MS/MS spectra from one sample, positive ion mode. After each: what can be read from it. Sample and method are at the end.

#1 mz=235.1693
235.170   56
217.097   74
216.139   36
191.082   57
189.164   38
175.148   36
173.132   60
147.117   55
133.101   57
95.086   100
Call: Precursor loses CH2O2 to 189.164, C2H4O2 to 175.148. Small ions: 173.132 C13H17+, 147.117 C11H15+, 133.101 C10H13+, 95.086 C7H11+. RT = 181 s

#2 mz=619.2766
289.154   19 C16H21N2O3+
287.139   26 C16H19N2O3+
173.129   21 C8H17N2O2+
148.076   44 C9H10NO+
140.070   32 C7H10NO2+
120.080   36 C8H10N+
110.071   10 C5H8N3+
86.097   100 C5H12N+
72.081   26 C4H10N+
70.065   57 C4H8N+
Call: Best ion formula, uncertain: C33H39N4O8+. This ion alone may not settle the call. RT = 213 s

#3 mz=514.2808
460.252   14 C26H38NO4S+
353.248   15 C24H33O2+
335.237   17 C24H31O+
140.068   29
126.022   38 C2H8NO3S+
120.081   16 C8H10N+
86.097   100 C5H12N+
84.081   22 C5H10N+
72.081   16 C4H10N+
70.066   28 C4H8N+
Call: Ion C26H44NO7S+, likely [M+H]+ of C26H43NO7S; structure open. Class: Steroids and steroid derivatives. A better scan would help confirm this. RT = 219 s.
Candidates for C26H43NO7S [M+H]+, with the chance of each: 7-oxo-taurodeoxycholate, CC(CCC(=O)NCCS(=O)(=O)O)C1CCC2C3C(=O)CC4CC(O)CCC4(C)C3CC(O)C12C, p=0.15; CC(CCC(=O)NCCS(=O)(=O)O)C1CCC2C3C(=O)C(O)C4CC(O)CCC4(C)C3CCC12C (in silico), p=0.03; something else, p=0.82

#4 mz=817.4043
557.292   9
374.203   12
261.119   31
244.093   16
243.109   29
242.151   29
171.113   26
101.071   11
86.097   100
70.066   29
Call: Small ions: 101.071 C4H9N2O+, 86.097 C5H12N+, 70.066 C4H8N+. Commonly read as 86.097 (leucine or isoleucine immonium), 70.066 (proline immonium), though other structures fit. RT = 142 s

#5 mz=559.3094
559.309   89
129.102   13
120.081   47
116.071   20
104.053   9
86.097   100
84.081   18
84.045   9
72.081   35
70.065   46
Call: Small ions: 120.081 C8H10N+, 116.071 C5H10NO2+, 86.097 C5H12N+, 84.081 C5H10N+, 84.045 C4H6NO+, 72.081 C4H10N+, 70.065 C4H8N+. Commonly read as 120.081 (phenylalanine immonium), 84.081 (lysine or pipecolate immonium), 70.065 (proline immonium), though other structures fit. RT = 203 s

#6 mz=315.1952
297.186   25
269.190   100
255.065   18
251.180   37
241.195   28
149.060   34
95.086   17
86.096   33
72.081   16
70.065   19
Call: Precursor loses H2O to 297.186, CH2O2 to 269.190, CH2O2 + H2O to 251.180, C2H2O3 to 241.195. Small ions: 95.086 C7H11+, 86.096 C5H12N+, 72.081 C4H10N+, 70.065 C4H8N+. Commonly read as 86.096 (leucine or isoleucine immonium), 70.065 (proline immonium), though other structures fit. RT = 191 s

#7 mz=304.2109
269.175   100 C15H25O4+
251.164   25 C15H23O3+
233.154   30 C15H21O2+
188.070   18
130.086   15
120.081   19
86.096   42
84.081   35
72.081   34
70.066   18
Call: Best ion formula, uncertain: C15H30NO5+. RT = 140 s

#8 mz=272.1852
244.097   9
231.054   17
209.082   21
110.071   9
86.096   100 C5H12N+
84.081   42 C5H10N+
81.070   18 C6H9+
70.066   27 C4H8N+
69.070   23 C5H9+
56.965   18
Call: Best ion formula, uncertain: C14H26NO4+. Class: Carboxylic acids and derivatives. RT = 160 s

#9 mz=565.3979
565.398   100 C30H53N4O6+ (precursor)
175.119   23 C6H15N4O2+
163.040   10 C9H7O3+
158.093   19 C6H12N3O2+
120.081   9 C8H10N+
116.071   12 C5H10NO2+
115.087   9 C5H11N2O+
86.097   41 C5H12N+
72.081   9 C4H10N+
70.066   27 C4H8N+
Call: [M+H]+ of C30H52N4O6; a weak lead is Arg-CA, CC(CCC(=O)NC(CCCNC(=N)N)C(=O)O)C1CCC2C3C(O)CC4CC(O)CCC4(C)C3CC(O)C12C or something close to it. Class: Steroids and steroid derivatives. RT = 218 s

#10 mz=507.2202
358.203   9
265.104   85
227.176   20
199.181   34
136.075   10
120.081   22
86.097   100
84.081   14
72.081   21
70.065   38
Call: Small ions: 120.081 C8H10N+, 86.097 C5H12N+, 84.081 C5H10N+, 72.081 C4H10N+, 70.065 C4H8N+. Commonly read as 120.081 (phenylalanine immonium), 86.097 (leucine or isoleucine immonium), 70.065 (proline immonium), though other structures fit. RT = 162 s

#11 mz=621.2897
452.218   26 C25H30N3O5+
313.154   40 C18H21N2O3+
311.138   32 C18H19N2O3+
287.138   30 C16H19N2O3+
148.076   34 C9H10NO+
140.070   32 C7H10NO2+
120.081   49 C8H10N+
86.097   100 C5H12N+
72.081   51 C4H10N+
70.066   43 C4H8N+
Call: Best ion formula, uncertain: C33H41N4O8+. A better scan would help confirm this. RT = 219 s

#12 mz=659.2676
615.278   53 C32H40N4NaO7+
335.137   74
329.147   25
163.060   65 C6H11O5+
136.076   27 C8H10NO+
120.081   24 C8H10N+
86.097   100 C5H12N+
84.081   20 C5H10N+
72.081   48 C4H10N+
70.065   54 C4H8N+
Call: Best ion formula, uncertain: C33H40N4NaO9+. This ion alone may not settle the call. RT = 187 s

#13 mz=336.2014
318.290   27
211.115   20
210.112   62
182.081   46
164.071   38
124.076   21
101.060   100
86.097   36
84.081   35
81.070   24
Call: Candidate ion formulas, none certain: C15H30NO7+ (score 0.54, explains 82%). Assuming C15H30NO7+: main product ions: 182.081 C9H12NO3+, 164.071 C9H10NO2+, 101.060 C5H9O2+, 81.070 C6H9+. RT = 206 s

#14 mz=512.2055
327.134   37 C18H19N2O4+
148.076   16 C9H10NO+
136.075   19 C8H10NO+
129.102   20 C6H13N2O+
120.081   20 C8H10N+
110.071   15 C5H8N3+
86.097   100 C5H12N+
84.081   25 C5H10N+
72.081   31 C4H10N+
70.066   49 C4H8N+
Call: Best ion formula, uncertain: C26H30N3O8+. A better scan would help confirm this. RT = 181 s

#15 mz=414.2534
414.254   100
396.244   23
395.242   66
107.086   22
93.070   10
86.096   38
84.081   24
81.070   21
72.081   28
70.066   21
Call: Small ions: 107.086 C8H11+, 93.070 C7H9+, 86.096 C5H12N+, 84.081 C5H10N+, 81.070 C6H9+, 72.081 C4H10N+, 70.066 C4H8N+. Commonly read as 86.096 (leucine or isoleucine immonium), 84.081 (lysine or pipecolate immonium), 70.066 (proline immonium), though other structures fit. RT = 220 s

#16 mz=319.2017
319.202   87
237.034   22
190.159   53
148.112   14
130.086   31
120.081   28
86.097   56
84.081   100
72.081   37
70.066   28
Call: Candidate ion formulas, none certain: C18H27N2O3+ (score 0.51, explains 84%). If right, neutral C18H26N2O3, [M+H]+. Assuming C18H27N2O3+: assigned ions: 190.159 C13H20N+, 148.112 C10H14N+, 130.086 C6H12NO2+, 120.081 C8H10N+, 86.097 C5H12N+, 84.081 C5H10N+, 72.081 C4H10N+, 70.066 C4H8N+. Precursor loses C5H7NO3 to 190.159. RT = 156 s

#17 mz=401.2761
231.170   29 C11H23N2O3+
171.113   41 C8H15N2O2+
143.118   32 C7H15N2O+
129.102   8 C6H13N2O+
116.071   9 C5H10NO2+
110.071   8 C5H8N3+
86.097   68 C5H12N+
84.081   15 C5H10N+
72.081   100 C4H10N+
70.065   18 C4H8N+
Call: [M+H]+ of C19H36N4O5; a weak lead is CCC(C)C(NC(=O)C(NC(=O)C(C)NC(=O)C(N)C(C)C)C(C)C)C(=O)O or something close to it. RT = 164 s

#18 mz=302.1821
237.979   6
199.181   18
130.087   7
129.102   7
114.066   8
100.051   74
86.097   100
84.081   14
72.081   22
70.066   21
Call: Candidate ion formulas, none certain: C12H24N5O4+ (score 0.32, explains 90%). Small ions: 129.102 C6H13N2O+, 100.051 C3H6N3O+, 86.097 C5H12N+, 84.081 C5H10N+, 72.081 C4H10N+, 70.066 C4H8N+. Commonly read as 86.097 (leucine or isoleucine immonium), 70.066 (proline immonium), though other structures fit. RT = 107 s

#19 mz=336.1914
234.124   41 C12H16N3O2+
233.165   37 C14H21N2O+
206.154   12 C13H20NO+
129.102   14 C6H13N2O+
120.081   78 C8H10N+
110.071   12 C5H8N3+
86.097   100 C5H12N+
84.081   53 C5H10N+
72.081   26 C4H10N+
70.065   33 C4H8N+
Call: [M+H]+ of C17H25N3O4; a weak lead is Phe-Leu-Gly, CC(C)CC(NC(=O)C(N)Cc1ccccc1)C(=O)NCC(=O)O or something close to it. RT = 124 s

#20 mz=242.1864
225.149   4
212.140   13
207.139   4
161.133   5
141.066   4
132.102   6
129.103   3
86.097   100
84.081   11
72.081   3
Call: Candidate ion formulas, none certain: C12H24N3O2+ (score 0.34, explains 85%). Small ions: 132.102 C6H14NO2+, 86.097 C5H12N+, 84.081 C5H10N+. Commonly read as 86.097 (leucine or isoleucine immonium), though other structures fit. RT = 115 s

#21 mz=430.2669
221.128   8 C12H17N2O2+
219.135   8 C9H19N2O4+
200.139   16 C9H18N3O2+
143.118   9 C7H15N2O+
129.102   13 C6H13N2O+
86.097   100 C5H12N+
84.081   15 C5H10N+
84.045   8 C4H6NO+
72.081   22 C4H10N+
70.065   19 C4H8N+
Call: Ion C19H36N5O6+, likely [M+H]+ of C19H35N5O6; structure open. A better scan would help confirm this. RT = 148 s

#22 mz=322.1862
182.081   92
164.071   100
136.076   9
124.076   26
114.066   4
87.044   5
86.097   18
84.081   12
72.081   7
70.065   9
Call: Candidate ion formulas, none certain: C14H28NO7+ (score 0.23, explains 74%). Small ions: 87.044 C4H7O2+, 86.097 C5H12N+, 84.081 C5H10N+, 72.081 C4H10N+, 70.065 C4H8N+. Commonly read as 86.097 (leucine or isoleucine immonium), though other structures fit. RT = 168 s

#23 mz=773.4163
400.222   20
382.209   12
261.117   19
244.093   14 C9H14N3O5+
243.109   18
242.150   37 C11H20N3O3+
197.128   11 C10H17N2O2+
171.113   16 C8H15N2O2+
86.097   100 C5H12N+
70.066   12 C4H8N+
Call: Best ion formula, uncertain: C32H57N10O12+. RT = 149 s

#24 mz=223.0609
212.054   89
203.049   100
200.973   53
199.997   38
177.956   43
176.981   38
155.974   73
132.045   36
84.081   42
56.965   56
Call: Likely iron adduct ion: FeC5H17N3O3+. RT = 125 s

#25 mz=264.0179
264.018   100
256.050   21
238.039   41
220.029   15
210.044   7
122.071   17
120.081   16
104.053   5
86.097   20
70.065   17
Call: Precursor loses CO2 to 220.029. Small ions: 70.065 C4H8N+. Commonly read as 70.065 (proline immonium), though other structures fit. RT = 94 s

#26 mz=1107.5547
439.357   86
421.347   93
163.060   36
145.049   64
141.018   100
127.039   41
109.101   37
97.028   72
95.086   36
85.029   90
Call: Small ions: 109.101 C8H13+, 95.086 C7H11+, 85.029 C4H5O2+. RT = 215 s

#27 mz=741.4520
414.236   77
339.203   23
311.206   26 C14H31O7+
226.119   96 C10H16N3O3+
215.139   33 C10H19N2O3+
187.144   43 C9H19N2O2+
155.081   83 C7H11N2O2+
86.097   100 C5H12N+
72.081   26 C4H10N+
70.065   84 C4H8N+
Call: Best ion formula, uncertain: C34H61N8O10+. RT = 192 s

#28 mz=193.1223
193.122   21 C12H17O2+ (precursor)
175.112   11 C12H15O+
147.117   40 C11H15+
147.064   13
146.060   29
135.044   15 C8H7O2+
133.101   100 C10H13+
107.086   13 C8H11+
105.070   11 C8H9+
91.054   8 C7H7+
Call: Likely Jasmonic acid, CCC=CCC1C(=O)CCC1CC(=O)O (C12H18O3, [M+H-H2O]+). RT = 153 s.
Candidates for C12H18O3 [M+H-H2O]+, with the chance of each: Jasmonic acid, CCC=CCC1C(=O)CCC1CC(=O)O, p=0.74; something else, p=0.26

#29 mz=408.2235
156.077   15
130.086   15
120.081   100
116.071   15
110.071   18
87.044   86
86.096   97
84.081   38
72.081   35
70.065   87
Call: Small ions: 120.081 C8H10N+, 116.071 C5H10NO2+, 110.071 C5H8N3+, 87.044 C4H7O2+, 86.096 C5H12N+, 84.081 C5H10N+, 72.081 C4H10N+, 70.065 C4H8N+. Commonly read as 120.081 (phenylalanine immonium), 110.071 (histidine immonium), 86.096 (leucine or isoleucine immonium), though other structures fit. RT = 205 s

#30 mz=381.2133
381.210   40 C18H29N4O5+ (precursor)
282.142   26
234.124   17 C12H16N3O2+
129.103   23 C6H13N2O+
110.071   40 C5H8N3+
86.097   100 C5H12N+
84.081   45 C5H10N+
84.045   18 C4H6NO+
72.081   47 C4H10N+
70.065   40 C4H8N+
Call: Best ion formula, uncertain: C18H29N4O5+. This ion alone may not settle the call. RT = 127 s
